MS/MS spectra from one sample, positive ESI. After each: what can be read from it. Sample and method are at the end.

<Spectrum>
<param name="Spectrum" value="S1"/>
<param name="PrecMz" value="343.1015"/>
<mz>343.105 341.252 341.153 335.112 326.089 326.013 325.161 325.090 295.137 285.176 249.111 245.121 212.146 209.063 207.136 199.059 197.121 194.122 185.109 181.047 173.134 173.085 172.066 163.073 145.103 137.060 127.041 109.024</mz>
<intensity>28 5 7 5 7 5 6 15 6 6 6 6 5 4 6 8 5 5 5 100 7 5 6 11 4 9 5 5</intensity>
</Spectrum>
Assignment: Ion formula probably C15H19O9+. This scan alone may not settle the call. Much of the strong signal is not assigned to this ion. It comes off at 195 s.

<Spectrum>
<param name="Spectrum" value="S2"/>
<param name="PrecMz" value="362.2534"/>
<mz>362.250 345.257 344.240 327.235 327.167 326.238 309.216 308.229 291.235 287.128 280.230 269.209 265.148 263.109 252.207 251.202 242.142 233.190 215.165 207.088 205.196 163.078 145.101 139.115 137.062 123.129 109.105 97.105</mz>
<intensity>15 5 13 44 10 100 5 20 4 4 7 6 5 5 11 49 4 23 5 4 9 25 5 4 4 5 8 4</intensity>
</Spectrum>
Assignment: The ion is C18H36NO6+. This scan alone may not settle the call. Much of the strong signal is not assigned to this ion. It comes off at 196 s.

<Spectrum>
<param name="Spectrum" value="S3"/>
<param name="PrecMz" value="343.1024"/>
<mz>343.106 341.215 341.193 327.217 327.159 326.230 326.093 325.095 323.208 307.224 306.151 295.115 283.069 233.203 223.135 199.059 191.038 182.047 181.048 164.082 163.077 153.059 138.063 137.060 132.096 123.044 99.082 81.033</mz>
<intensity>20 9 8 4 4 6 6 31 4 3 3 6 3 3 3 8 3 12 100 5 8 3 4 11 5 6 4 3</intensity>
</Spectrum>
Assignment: Ion formula probably C15H19O9+. This scan alone may not settle the call. Much of the strong signal is not assigned to this ion. It comes off at 196 s.

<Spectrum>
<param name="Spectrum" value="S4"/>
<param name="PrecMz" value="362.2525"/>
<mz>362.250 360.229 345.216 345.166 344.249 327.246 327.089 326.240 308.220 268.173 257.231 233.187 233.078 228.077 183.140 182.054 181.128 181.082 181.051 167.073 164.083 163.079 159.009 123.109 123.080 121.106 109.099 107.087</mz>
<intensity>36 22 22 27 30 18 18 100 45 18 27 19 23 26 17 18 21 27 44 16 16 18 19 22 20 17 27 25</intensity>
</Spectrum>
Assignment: Ion formula probably C18H36NO6+. This scan alone may not settle the call. Much of the strong signal is not assigned to this ion. It comes off at 198 s.

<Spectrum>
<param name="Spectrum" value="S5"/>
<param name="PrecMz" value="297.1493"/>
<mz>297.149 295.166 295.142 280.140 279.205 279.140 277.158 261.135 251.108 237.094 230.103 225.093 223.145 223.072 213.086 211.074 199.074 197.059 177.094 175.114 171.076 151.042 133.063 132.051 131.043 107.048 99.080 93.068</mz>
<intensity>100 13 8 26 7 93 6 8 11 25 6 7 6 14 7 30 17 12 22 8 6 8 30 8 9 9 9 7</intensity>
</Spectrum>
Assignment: Ion formula probably C19H21O3+. It comes off at 199 s.
Assigned peaks: 99.080 = C6H11O+; 107.048 = C7H7O+; 133.063 = C9H9O+; 197.059 = C13H9O2+; 199.074 = C13H11O2+ loss of C6H10O; 211.074 = C14H11O2+ loss of C5H10O; 251.108 = C17H15O2+ loss of C2H6O; 279.140 = C19H19O2+ loss of H2O

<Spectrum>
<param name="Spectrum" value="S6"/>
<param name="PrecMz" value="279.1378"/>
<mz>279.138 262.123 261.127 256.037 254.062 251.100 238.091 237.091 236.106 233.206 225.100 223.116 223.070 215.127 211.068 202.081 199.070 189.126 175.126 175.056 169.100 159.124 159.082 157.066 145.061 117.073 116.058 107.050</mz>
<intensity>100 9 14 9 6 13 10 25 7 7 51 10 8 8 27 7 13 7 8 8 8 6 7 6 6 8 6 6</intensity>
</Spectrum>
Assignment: Ion formula probably C19H19O2+. This scan alone may not settle the call. It comes off at 199 s.

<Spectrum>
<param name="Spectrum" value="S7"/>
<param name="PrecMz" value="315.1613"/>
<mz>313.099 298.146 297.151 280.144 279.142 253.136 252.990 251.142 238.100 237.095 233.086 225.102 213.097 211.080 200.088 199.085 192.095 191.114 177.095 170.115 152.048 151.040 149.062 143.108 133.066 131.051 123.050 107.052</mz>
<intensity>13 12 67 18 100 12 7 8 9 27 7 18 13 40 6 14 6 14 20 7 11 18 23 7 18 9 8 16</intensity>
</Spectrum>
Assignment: Ion formula probably C16H27O4S+. It comes off at 199 s.
Possible structures for C16H26O4S [M+H]+ (probability): CCCCCCSCC1C2OC3(C)CC(=O)C1CC3(O)O2 (10%); none of these (90%)
Assigned peaks: 107.052 = C4H11OS+; 131.051 = C6H11OS+; 143.108 = C8H15O2+; 149.062 = C6H13O2S+; 177.095 = C8H17O2S+; 211.080 = C11H15O2S+; 233.086 = C10H17O4S+ loss of C6H10; 237.095 = C13H17O2S+ loss of C3H10O2; 279.142 = C16H23O2S+ loss of 2 H2O; 297.151 = C16H25O3S+ loss of H2O

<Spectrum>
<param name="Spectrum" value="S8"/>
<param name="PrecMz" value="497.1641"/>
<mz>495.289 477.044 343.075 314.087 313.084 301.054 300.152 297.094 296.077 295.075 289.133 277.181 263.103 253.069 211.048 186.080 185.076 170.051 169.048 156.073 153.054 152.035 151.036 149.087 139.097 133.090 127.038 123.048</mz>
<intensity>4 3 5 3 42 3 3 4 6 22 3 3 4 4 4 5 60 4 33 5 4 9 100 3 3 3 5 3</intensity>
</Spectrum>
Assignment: The ion is C23H29O12+. This scan alone may not settle the call. Much of the strong signal is not assigned to this ion. It comes off at 200 s.

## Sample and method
Sample origin: Homo sapiens
MS platform: maXis
Preparation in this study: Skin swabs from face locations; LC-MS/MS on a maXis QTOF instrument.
Material: facial skin swab
Treatment: no cleanser (washout, water only)
Time: end of washout, week 4
Study: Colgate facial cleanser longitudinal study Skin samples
